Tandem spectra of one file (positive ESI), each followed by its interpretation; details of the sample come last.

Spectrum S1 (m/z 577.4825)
81.071 14% = C6H9+
95.086 30% = C7H11+
97.103 14%
107.087 16% = C8H11+
109.101 37% = C8H13+
119.086 11% = C9H11+
121.102 24% = C9H13+
123.117 17% = C9H15+
125.097 16% = C8H13O+
133.101 14% = C10H13+
135.117 28% = C10H15+
137.096 22% = C9H13O+
137.133 12% = C10H17+
139.112 15% = C9H15O+
147.118 17% = C11H15+
149.132 29% = C11H17+
151.112 16% = C10H15O+
161.132 17% = C12H17+
165.127 15% = C11H17O+
175.150 12%
249.221 23% = C17H29O+
259.206 14% = C18H27O+
263.237 19% = C18H31O+
265.253 25% = C18H33O+
277.216 100% = C18H29O2+
278.219 20%
279.230 14%
295.228 51% = C18H31O3+
Ion formula probably C36H65O5+. Retention 9.8 min.

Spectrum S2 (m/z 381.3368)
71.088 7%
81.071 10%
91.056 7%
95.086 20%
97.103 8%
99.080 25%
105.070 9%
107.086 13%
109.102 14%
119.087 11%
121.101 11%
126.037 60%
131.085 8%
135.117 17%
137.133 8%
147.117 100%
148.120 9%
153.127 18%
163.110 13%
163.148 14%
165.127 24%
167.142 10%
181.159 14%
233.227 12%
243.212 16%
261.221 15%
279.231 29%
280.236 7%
By mass alone: 153.127 C10H17O+, 147.117 C11H15+, 137.133 C10H17+, 131.085 C10H11+, 121.101 C9H13+, 107.086 C8H11+, 105.070 C8H9+, 99.080 C6H11O+, 95.086 C7H11+, 81.071 C6H9+. No confident formula. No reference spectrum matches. Retention 9.9 min.

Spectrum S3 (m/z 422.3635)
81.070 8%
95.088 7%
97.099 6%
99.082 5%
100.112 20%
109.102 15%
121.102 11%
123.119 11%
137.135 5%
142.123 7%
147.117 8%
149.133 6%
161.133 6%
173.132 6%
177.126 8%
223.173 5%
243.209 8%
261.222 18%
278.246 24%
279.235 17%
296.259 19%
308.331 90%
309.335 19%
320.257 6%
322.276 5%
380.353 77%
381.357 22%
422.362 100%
Composition C26H48NO3+; not identified further. Retention 9.9 min.

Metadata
Source given for the study: food metagenome
MS platform: maXis
Preparation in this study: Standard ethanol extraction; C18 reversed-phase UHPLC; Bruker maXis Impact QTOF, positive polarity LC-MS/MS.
Extract: ethanol
Method: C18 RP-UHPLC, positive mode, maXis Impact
Material: poppy seed
Title: GFOP - Food - Plate11 grain nut
